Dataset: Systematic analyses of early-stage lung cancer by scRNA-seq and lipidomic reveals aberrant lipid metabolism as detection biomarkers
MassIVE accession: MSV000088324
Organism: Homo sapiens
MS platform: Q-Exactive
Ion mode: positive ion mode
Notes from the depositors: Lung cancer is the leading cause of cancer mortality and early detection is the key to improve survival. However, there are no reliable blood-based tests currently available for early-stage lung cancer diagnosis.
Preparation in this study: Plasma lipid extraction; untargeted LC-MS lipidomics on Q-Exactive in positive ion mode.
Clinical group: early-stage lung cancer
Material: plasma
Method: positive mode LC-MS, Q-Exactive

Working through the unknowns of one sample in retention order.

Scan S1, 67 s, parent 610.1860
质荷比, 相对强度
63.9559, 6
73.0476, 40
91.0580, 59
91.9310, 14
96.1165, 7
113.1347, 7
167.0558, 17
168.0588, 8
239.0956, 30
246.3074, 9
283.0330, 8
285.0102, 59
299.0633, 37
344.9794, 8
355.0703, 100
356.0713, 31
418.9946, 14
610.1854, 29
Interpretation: Reads as siloxane background ion. Confidence 0.95.

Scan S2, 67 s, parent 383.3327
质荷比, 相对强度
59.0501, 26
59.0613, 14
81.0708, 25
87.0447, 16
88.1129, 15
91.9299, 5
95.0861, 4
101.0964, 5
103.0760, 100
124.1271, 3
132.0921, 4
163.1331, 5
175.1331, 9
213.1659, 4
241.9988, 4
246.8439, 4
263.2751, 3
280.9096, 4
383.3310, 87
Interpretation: The ion is C27H43O+. A better scan would help confirm this. Some main peaks are unassigned, so the spectrum may be mixed.

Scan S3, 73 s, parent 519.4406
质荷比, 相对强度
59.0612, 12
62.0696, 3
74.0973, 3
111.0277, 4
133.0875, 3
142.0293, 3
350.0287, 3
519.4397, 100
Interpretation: The ion is C31H60NaO4+. Another ion of the same compound would help confirm this.

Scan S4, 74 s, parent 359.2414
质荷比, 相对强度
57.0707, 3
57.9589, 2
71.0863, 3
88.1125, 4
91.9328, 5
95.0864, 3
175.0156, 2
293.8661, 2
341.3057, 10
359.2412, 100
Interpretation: The ion is C17H36NaO6+. Another ion of the same compound would help confirm this.

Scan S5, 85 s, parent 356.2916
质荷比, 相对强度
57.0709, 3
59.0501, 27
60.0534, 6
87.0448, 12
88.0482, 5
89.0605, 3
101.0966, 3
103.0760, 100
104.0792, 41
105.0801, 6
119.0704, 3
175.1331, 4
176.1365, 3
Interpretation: Low-mass fragments fit 87.0448 C4H7O2+, 59.0501 C3H7O+. Formula: undetermined. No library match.

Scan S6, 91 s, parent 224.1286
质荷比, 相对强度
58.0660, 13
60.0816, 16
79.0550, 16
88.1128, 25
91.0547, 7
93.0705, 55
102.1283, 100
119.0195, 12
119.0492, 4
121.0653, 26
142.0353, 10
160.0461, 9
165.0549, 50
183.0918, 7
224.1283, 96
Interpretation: Losses from the precursor: C3H9N to 165.0549. The ion is C12H18NO3+. Confidence 1.00.

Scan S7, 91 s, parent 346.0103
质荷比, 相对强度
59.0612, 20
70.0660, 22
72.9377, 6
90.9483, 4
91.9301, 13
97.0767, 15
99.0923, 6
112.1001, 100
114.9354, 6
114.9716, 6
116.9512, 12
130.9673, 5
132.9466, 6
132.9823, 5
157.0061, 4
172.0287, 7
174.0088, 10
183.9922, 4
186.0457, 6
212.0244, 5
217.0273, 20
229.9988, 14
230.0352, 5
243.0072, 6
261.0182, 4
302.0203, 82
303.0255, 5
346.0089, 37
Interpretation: Losses from the precursor: CO2 to 302.0203. Low-mass fragments fit 99.0923 C5H11N2+, 97.0767 C5H9N2+, 70.0660 C4H8N+, 59.0612 C2H7N2+. Formula: undetermined. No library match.

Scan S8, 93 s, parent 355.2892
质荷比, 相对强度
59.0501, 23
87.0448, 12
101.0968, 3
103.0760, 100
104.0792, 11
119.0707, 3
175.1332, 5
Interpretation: Likely formula C17H36O6 ([M+NH4]+, ion C17H40NO6+). What was isolated is the M+1 isotope of that ion. Confidence 0.80.

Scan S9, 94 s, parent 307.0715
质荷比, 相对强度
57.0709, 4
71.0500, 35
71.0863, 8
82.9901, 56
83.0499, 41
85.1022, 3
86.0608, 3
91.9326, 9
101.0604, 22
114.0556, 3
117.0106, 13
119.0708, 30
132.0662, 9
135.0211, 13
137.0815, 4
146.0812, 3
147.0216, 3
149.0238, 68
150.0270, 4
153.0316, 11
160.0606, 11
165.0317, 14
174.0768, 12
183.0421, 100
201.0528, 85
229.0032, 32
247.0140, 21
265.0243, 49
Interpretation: Losses from the precursor: C3H6 to 265.0243. Low-mass fragments fit 132.0662 C5H10NO3+, 119.0708 C5H11O3+, 71.0863 C5H11+, 71.0500 C4H7O+. Formula: undetermined. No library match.

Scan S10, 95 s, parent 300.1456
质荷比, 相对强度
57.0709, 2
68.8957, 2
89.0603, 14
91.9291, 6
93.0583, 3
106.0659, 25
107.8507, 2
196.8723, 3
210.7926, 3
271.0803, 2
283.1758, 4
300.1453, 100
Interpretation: Low-mass fragments fit 106.0659 C7H8N+, 89.0603 C4H9O2+, 57.0709 C4H9+. Ranked ion formulas (unconfirmed): C14H22NO6+ (49% of fragment height). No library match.

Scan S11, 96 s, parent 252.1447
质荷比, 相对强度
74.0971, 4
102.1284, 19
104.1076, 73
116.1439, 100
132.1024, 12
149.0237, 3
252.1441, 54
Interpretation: Likely formula C10H22NO6 ([M]+, ion C10H22NO6+). A better scan would help confirm this. Confidence 0.74.
Chance of each structure for C10H22NO6 [M]+: C[N+](C)(C)CCOC(=O)C(O)C(O)C(O)CO (in silico) 14%; none of these 86%

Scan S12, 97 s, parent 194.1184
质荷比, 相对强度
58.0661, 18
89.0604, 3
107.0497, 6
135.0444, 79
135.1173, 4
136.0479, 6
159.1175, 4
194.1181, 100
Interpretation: Losses from the precursor: C3H9N to 135.0444. Tentatively (4-carboxyphenyl)methyl-trimethylazanium, C[N+](C)(C)Cc1ccc(C(=O)O)cc1 (C11H16NO2, [M]+). Confidence 0.56.
Chance of each structure for C11H16NO2 [M]+: (4-carboxyphenyl)methyl-trimethylazanium, C[N+](C)(C)Cc1ccc(C(=O)O)cc1 56%; (3-carboxyphenyl)methyl-trimethylazanium, C[N+](C)(C)Cc1cccc(C(=O)O)c1 6%; none of these 38%

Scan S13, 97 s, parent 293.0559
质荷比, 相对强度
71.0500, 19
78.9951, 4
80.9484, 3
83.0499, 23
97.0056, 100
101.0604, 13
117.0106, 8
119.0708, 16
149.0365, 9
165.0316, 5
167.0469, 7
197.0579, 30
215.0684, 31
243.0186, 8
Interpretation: Likely formula C7H18O8P2 ([M+H]+, ion C7H19O8P2+). A better scan would help confirm this. Confidence 0.89.
Chance of each structure for C7H18O8P2 [M+H]+: CP(=O)(O)OCC(CO)(CO)COP(C)(=O)O 37%; none of these 63%

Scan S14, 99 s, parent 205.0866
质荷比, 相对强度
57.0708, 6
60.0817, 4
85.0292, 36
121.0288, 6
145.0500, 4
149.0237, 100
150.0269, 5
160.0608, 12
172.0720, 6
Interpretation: Losses from the precursor: C4H8 to 149.0237. Best ion formula, uncertain: C12H13O3+. Confidence 0.82.
Chance of each structure for C12H14O4 [M+H-H2O]+: Diethyl phthalate, CCOC(=O)c1ccccc1C(=O)OCC 14%; Monobutyl phthalate, CCCCOC(=O)c1ccccc1C(=O)O 3%; none of these 83%

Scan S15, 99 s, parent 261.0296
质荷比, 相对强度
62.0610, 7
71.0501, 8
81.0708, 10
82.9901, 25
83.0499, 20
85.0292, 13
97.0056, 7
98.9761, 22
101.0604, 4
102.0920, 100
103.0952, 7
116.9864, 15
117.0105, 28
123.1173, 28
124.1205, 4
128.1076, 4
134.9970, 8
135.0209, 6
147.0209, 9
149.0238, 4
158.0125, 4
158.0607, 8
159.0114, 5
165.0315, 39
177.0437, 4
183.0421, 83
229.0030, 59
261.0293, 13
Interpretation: Reads as metal adduct ion. Confidence 0.51.
